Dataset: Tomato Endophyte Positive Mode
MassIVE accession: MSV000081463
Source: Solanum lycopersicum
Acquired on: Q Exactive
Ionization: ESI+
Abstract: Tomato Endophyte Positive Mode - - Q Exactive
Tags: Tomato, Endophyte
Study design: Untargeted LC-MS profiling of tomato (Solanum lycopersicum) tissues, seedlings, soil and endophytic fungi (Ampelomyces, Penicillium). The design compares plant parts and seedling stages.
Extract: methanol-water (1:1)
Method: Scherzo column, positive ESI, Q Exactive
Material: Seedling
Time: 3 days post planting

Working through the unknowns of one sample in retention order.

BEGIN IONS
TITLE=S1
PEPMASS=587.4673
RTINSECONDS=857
79.054 328 C6H7+
81.070 488 C6H9+
91.054 343 C7H7+
93.070 319 C7H9+
95.086 610 C7H11+
105.070 471 C8H9+
109.101 326 C8H13+
131.086 395 C10H11+
145.101 839 C11H13+
159.117 359 C12H15+
257.190 679 C18H25O+
275.201 561 C18H27O2+
313.274 442 C19H37O3+
587.465 999 C37H63O5+ precursor
END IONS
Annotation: Ion formula probably C37H63O5+. A better scan would help confirm this. (p = 0.88)

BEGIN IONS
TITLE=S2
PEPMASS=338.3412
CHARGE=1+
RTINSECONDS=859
71.086 295 C5H11+
81.070 421 C6H9+
83.086 733 C6H11+
93.070 210 C7H9+
95.086 470 C7H11+
97.101 647 C7H13+
107.085 214 C8H11+
109.101 275 C8H13+
111.117 266 C8H15+
121.101 297 C9H13+
135.117 311 C10H15+
303.304 325 C22H39+ (H2O + NH3 lost)
321.315 358 C22H41O+ (NH3 lost)
338.341 999 C22H44NO+ precursor
END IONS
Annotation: Likely formula C22H43NO ([M+H]+, ion C22H44NO+). Likely class: Fatty Acyls. (p = 0.98)

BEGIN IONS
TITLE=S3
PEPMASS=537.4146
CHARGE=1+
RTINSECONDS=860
79.054 781 C6H7+
81.070 602 C6H9+
91.054 562 C7H7+
93.070 679 C7H9+
95.085 606 C7H11+
105.070 405 C8H9+
119.086 283 C9H11+
147.117 561 C11H15+
171.117 473 C13H15+
207.138 382 C13H19O2+
281.174 801 C16H25O4+
282.278 534
313.273 773 C19H37O3+
519.405 999 C32H55O5+ (H2O lost)
END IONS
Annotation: Ion formula probably C32H57O6+. (p = 0.78)

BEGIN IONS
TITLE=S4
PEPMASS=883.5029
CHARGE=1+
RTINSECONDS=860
73.029 39 C3H5O2+
79.054 34 C6H7+
81.070 35 C6H9+
85.028 121 C4H5O2+
91.055 35 C7H7+
93.070 42 C7H9+
95.086 40 C7H11+
97.028 86 C5H5O2+
405.138 32
465.211 139
497.314 33
627.260 143 C28H44NaO14+
659.361 37
883.503 999 C44H76NaO16+ precursor
END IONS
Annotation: Likely formula C44H76O16 ([M+Na]+, ion C44H76NaO16+). (p = 0.77)

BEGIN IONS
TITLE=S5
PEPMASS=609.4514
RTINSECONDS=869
79.054 569 C6H7+
81.070 838 C6H9+
91.054 739 C7H7+
93.070 759 C7H9+
95.085 581 C7H11+
105.070 999 C8H9+
107.085 387 C8H11+
119.085 622 C9H11+
131.085 385 C10H11+
133.101 676 C10H13+
145.101 358 C11H13+
147.117 332 C11H15+
275.200 988 C18H27O2+
609.451 579 C39H61O5+ precursor
END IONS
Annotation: Ion formula probably C39H61O5+. (p = 0.81)

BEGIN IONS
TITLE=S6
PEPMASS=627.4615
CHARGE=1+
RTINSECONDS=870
79.054 539 C6H7+
81.070 974 C6H9+
91.054 663 C7H7+
93.070 733 C7H9+
95.085 752 C7H11+
97.065 547 C6H9O+
105.070 999 C8H9+
107.085 388 C8H11+
119.086 629 C9H11+
131.086 402 C10H11+
133.101 709 C10H13+
275.200 929 C18H27O2+
335.258 682 C21H35O3+
609.451 559 C37H62NaO5+ (H2O lost)
END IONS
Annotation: Ion formula probably C37H64NaO6+.

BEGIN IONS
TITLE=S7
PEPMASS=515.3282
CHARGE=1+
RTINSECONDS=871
95.086 10
139.015 11
147.117 39
157.006 12
197.036 332 C9H10O3P+
203.823 11
215.047 91 C9H12O4P+
272.207 10
291.078 518 C15H16O4P+
347.141 498 C19H24O4P+
403.203 999 C23H32O4P+
447.345 17
459.266 639 C27H40O4P+ (C4H8 lost)
515.326 177 C31H48O4P+ precursor
END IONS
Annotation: Likely formula C31H47O4P ([M+H]+, ion C31H48O4P+). (p = 0.82)

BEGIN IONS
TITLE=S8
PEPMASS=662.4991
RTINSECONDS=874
79.054 550 C6H7+
81.070 999 C6H9+
91.054 378 C7H7+
93.070 974 C7H9+
95.086 611 C7H11+
105.070 403 C8H9+
107.085 448 C8H11+
109.101 299 C8H13+
119.086 310 C9H11+
121.101 377 C9H13+
135.117 325 C10H15+
145.101 252 C11H13+
335.258 730 C21H35O3+
529.390 631 C33H53O5+
END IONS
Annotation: Ion formula probably C39H68NO7+.

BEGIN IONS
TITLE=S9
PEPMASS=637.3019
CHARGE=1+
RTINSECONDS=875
429.210 14
444.234 33
447.177 33
472.224 14
473.234 139
476.220 74
485.233 51
487.249 40
503.248 20
531.237 67 C30H33N3O6+•
559.270 628 C35H35N4O3+ (C2H6O3 lost)
577.280 115 C35H37N4O4+ (C2H4O2 lost)
619.291 159 C37H39N4O5+ (H2O lost)
637.302 999 C37H41N4O6+ precursor
END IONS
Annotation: Ion formula probably C37H41N4O6+. Likely class: Tetrapyrroles and derivatives. A better scan would help confirm this. (p = 0.74)

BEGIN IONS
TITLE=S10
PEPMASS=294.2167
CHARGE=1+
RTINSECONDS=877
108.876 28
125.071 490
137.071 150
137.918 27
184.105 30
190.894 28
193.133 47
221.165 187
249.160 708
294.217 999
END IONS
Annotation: Losses from the precursor: C2H7N to 249.160. Fragments with one fitting formula: 137.071 C7H9N2O+, 125.071 C6H9N2O+. Formula candidates: C16H28N3O2+ (score 0.40, explains 79%). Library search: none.

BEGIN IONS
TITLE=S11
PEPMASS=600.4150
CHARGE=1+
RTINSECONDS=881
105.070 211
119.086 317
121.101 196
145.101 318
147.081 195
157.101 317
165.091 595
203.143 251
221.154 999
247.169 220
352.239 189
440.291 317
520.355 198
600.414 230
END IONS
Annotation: Fragments with one fitting formula: 157.101 C12H13+, 145.101 C11H13+, 121.101 C9H13+, 119.086 C9H11+, 105.070 C8H9+. Formula: undetermined. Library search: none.

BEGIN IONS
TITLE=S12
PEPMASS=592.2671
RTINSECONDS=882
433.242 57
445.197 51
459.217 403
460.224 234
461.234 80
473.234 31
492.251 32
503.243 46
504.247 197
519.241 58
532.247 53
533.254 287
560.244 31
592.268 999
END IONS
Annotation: Losses from the precursor: C2H4O2 to 532.247, C5H8O4 to 460.224. Formula: undetermined. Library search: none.

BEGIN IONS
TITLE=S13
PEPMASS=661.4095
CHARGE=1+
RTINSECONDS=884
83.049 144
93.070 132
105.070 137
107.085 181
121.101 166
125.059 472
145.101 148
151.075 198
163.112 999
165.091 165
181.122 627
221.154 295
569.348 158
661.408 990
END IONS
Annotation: Formula candidates: C41H57O7+ (score 0.74, explains 100%). Top candidate: [M+H]+ of C41H56O7. Assuming C41H57O7+: fragments: 569.348 C34H49O7+, 221.154 C14H21O2+, 181.122 C11H17O2+, 165.091 C10H13O2+, 163.112 C11H15O+, 151.075 C9H11O2+, 145.101 C11H13+, 125.059 C7H9O2+, 121.101 C9H13+, 107.085 C8H11+, 105.070 C8H9+, 93.070 C7H9+, 83.049 C5H7O+. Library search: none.

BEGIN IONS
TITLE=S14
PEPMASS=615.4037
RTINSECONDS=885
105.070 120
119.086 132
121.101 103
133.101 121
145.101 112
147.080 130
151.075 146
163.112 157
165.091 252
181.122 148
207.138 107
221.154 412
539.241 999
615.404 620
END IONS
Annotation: Fragments with one fitting formula: 163.112 C11H15O+, 145.101 C11H13+, 133.101 C10H13+, 121.101 C9H13+, 119.086 C9H11+, 105.070 C8H9+. Formula: undetermined. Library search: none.

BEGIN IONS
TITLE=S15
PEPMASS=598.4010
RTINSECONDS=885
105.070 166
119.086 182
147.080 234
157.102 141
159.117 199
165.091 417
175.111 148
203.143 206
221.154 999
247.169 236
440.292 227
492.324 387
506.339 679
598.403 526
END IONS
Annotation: Fragments with one fitting formula: 159.117 C12H15+, 157.102 C12H13+, 119.086 C9H11+, 105.070 C8H9+. Formula candidates: C36H57NO4P+ (score 0.15, explains 100%). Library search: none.

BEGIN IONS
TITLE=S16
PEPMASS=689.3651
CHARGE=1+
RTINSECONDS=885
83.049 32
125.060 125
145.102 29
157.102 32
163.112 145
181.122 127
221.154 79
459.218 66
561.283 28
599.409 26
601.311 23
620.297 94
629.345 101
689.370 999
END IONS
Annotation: Losses from the precursor: C2H4O2 to 629.345. Fragments with one fitting formula: 163.112 C11H15O+, 157.102 C12H13+, 125.060 C7H9O2+, 83.049 C5H7O+. Formula candidates: C39H54NaO9+ (score 0.21, explains 92%). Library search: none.

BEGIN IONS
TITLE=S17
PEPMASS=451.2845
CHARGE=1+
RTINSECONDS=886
93.070 184 C7H9+
105.070 200 C8H9+
109.065 364 C7H9O+
119.086 261 C9H11+
123.080 173 C8H11O+
131.086 186 C10H11+
133.101 196 C10H13+
135.080 216 C9H11O+
145.101 185 C11H13+
151.075 304 C9H11O2+
171.117 182 C13H15+
217.123 155 C14H17O2+
312.208 357 C21H28O2+•
451.284 999 C29H39O4+ precursor
END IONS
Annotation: Ion formula probably C29H39O4+. (p = 0.78)

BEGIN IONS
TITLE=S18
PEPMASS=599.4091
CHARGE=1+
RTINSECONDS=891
93.070 109 C7H9+
119.085 153 C9H11+
121.101 128 C9H13+
133.101 100 C10H13+
137.096 99 C9H13O+
145.101 114 C11H13+
147.080 205 C10H11O+
157.101 133 C12H13+
159.117 93 C12H15+
165.091 580 C10H13O2+
203.143 248 C14H19O+
221.154 999 C14H21O2+
247.169 182 C16H23O2+
599.409 465 C40H55O4+ precursor
END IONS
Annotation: Ion formula probably C40H55O4+. (p = 0.81)

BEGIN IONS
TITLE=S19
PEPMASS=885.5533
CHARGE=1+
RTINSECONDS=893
178.892 48
218.015 51
336.255 50
456.980 69
519.242 80
547.234 999 C33H31N4O4+
579.260 62 C34H35N4O5+
606.247 71
607.256 973 C35H35N4O6+
752.076 52
782.300 54
857.561 56 C54H73N4O5+ (CO lost)
861.726 47
885.544 107 C55H73N4O6+ precursor
END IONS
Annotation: [M+H]+ of C55H72N4O6; a weak lead is Pheophytin-b, C=Cc1c(C)c2cc3nc(c4c5[nH]c(cc6nc(cc1[nH]2)C(C=O)=C6CC)c(C)c5C(=O)C4C(=O)OC)C(CCC(=O)OCC=C(C)CCCC(C)CCCC(C)CCCC(C)C)C3C or something close to it. Likely class: Tetrapyrroles and derivatives. (p = 0.65).
Candidates for C55H72N4O6 [M+H]+, with the chance of each: Pheophytin-b, C=Cc1c(C)c2cc3nc(c4c5[nH]c(cc6nc(cc1[nH]2)C(C=O)=C6CC)c(C)c5C(=O)C4C(=O)OC)C(CCC(=O)OCC=C(C)CCCC(C)CCCC(C)CCCC(C)C)C3C (0.65) | not listed (0.35)

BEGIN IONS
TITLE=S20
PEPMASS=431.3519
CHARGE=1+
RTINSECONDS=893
81.070 57 C6H9+
95.085 55 C7H11+
109.102 51 C8H13+
137.059 68 C8H9O2+
151.075 215 C9H11O2+
165.054 101 C9H9O3+
165.091 76 C10H13O2+
167.070 999 C9H11O3+
185.096 52 C13H13O+
189.091 62 C12H13O2+
193.086 64 C11H13O3+
207.102 57 C12H15O3+
418.869 55
431.351 405 C28H47O3+ precursor
END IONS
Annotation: Ion formula probably C28H47O3+. A better scan would help confirm this. (p = 0.79)

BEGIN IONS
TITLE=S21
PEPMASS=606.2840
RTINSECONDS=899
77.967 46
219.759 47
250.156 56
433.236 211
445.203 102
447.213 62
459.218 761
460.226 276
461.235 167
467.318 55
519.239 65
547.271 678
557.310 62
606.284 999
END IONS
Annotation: Losses from the precursor: C6H10O4 to 460.226. Formula candidates: C30H44N3O8S+ (score 0.10, explains 87%). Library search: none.

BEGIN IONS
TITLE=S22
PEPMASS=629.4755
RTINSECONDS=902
185.985 12
313.275 28
317.208 232 C18H30NaO3+
373.233 99
629.476 999 C37H66NaO6+ precursor
END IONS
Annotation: Ion formula probably C37H66NaO6+.

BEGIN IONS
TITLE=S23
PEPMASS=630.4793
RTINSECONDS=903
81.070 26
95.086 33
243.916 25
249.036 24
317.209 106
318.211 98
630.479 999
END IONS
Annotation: Ion formula probably C37H66NaO6+. What was isolated is the M+1 isotope of that ion. (p = 0.70)

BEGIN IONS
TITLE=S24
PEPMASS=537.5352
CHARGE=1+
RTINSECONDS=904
165.860 10
172.096 11
173.044 11
254.246 16
281.295 229 C18H37N2+
282.279 999 C18H36NO+
299.306 169 C18H39N2O+
310.309 15
537.535 45 C34H69N2O2+ precursor
END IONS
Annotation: [M+H]+ of C34H68N2O2; probably N-[2-(hexadecanoylamino)ethyl]hexadecanamide, CCCCCCCCCCCCCCCC(=O)NCCNC(=O)CCCCCCCCCCCCCCC or a near isomer. Likely class: Fatty Acyls. (p = 0.73).
Candidates for C34H68N2O2 [M+H]+, with the chance of each: N-[2-(hexadecanoylamino)ethyl]hexadecanamide, CCCCCCCCCCCCCCCC(=O)NCCNC(=O)CCCCCCCCCCCCCCC (0.73) | 2-hexyl-N-[2-(2-hexyldecanoylamino)ethyl]decanamide, CCCCCCCCC(CCCCCC)C(=O)NCCNC(=O)C(CCCCCC)CCCCCCCC (0.04) | not listed (0.23)

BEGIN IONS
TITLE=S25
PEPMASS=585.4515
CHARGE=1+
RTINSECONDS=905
79.054 293 C6H7+
81.070 539 C6H9+
93.070 436 C7H9+
95.086 512 C7H11+
105.070 297 C8H9+
107.086 253 C8H11+
109.101 292 C8H13+
119.086 315 C9H11+
121.101 286 C9H13+
133.101 339 C10H13+
135.117 240 C10H15+
145.101 242 C11H13+
147.117 239 C11H15+
585.452 999 C37H61O5+ precursor
END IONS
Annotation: Ion formula probably C37H61O5+.

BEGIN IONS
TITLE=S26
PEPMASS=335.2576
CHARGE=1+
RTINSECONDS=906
79.055 129 C6H7+
81.070 451 C6H9+
91.054 70 C7H7+
93.070 246 C7H9+
95.086 341 C7H11+
103.072 54
109.094 67
109.101 256 C8H13+
119.119 51
135.117 78 C10H15+
223.822 63
335.257 999 C21H35O3+ precursor
END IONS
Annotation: Ion formula probably C21H35O3+. This spectrum alone may not be enough to confirm it. (p = 0.60)

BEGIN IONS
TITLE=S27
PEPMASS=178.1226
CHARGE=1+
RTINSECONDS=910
91.054 323 C7H7+ (C4H9NO lost)
96.239 18
103.630 18
119.049 634 C8H7O+ (C3H9N lost)
121.420 22
143.732 19
154.298 19
178.123 999 C11H16NO+ precursor
END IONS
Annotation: Composition C11H16NO+; not identified further. (p = 1.00).
Candidates for C11H16NO [M]+, with the chance of each: trimethyl(phenacyl)azanium, C[N+](C)(C)CC(=O)c1ccccc1 (0.28) | (2-formylphenyl)methyl-trimethylazanium, C[N+](C)(C)Cc1ccccc1C=O (0.18) | [(E)-2-(4-hydroxyphenyl)ethenyl]-trimethylazanium, C[N+](C)(C)C=Cc1ccc(O)cc1 (0.13) | trimethyl-(4-methylbenzoyl)azanium, Cc1ccc(C(=O)[N+](C)(C)C)cc1 (0.05) | not listed (0.36)

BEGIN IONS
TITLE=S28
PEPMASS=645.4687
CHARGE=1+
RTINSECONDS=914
70.035 29
84.117 30
178.200 34
182.878 35
333.202 239 C18H30NaO4+
385.040 41
389.230 162 C21H34NaO5+
438.083 39
537.006 46
645.471 999 C37H66NaO7+ precursor
END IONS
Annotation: Likely formula C37H66O7 ([M+Na]+, ion C37H66NaO7+). (p = 0.70).
Candidates for C37H66O7 [M+Na]+, with the chance of each: Bullatacin, CCCCCCCCCCC(O)C1CCC(C2CCC(C(O)CCCCCCCCCCC(O)CC3=CC(C)OC3=O)O2)O1 (0.18) | not listed (0.82)

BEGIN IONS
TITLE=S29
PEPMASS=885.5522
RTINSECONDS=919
97.101 23
156.891 23
172.136 22
284.042 21
408.039 24
475.213 32
519.234 46
547.234 999 C33H31N4O4+
579.257 85
606.242 108
607.165 36
607.256 802 C35H35N4O6+
857.584 31
885.547 135 C55H73N4O6+ precursor
END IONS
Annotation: [M+H]+ of C55H72N4O6; a weak lead is Pheophytin-b, C=Cc1c(C)c2cc3nc(c4c5[nH]c(cc6nc(cc1[nH]2)C(C=O)=C6CC)c(C)c5C(=O)C4C(=O)OC)C(CCC(=O)OCC=C(C)CCCC(C)CCCC(C)CCCC(C)C)C3C or something close to it. Likely class: Tetrapyrroles and derivatives. (p = 0.65).
Candidates for C55H72N4O6 [M+H]+, with the chance of each: Pheophytin-b, C=Cc1c(C)c2cc3nc(c4c5[nH]c(cc6nc(cc1[nH]2)C(C=O)=C6CC)c(C)c5C(=O)C4C(=O)OC)C(CCC(=O)OCC=C(C)CCCC(C)CCCC(C)CCCC(C)C)C3C (0.65) | not listed (0.35)
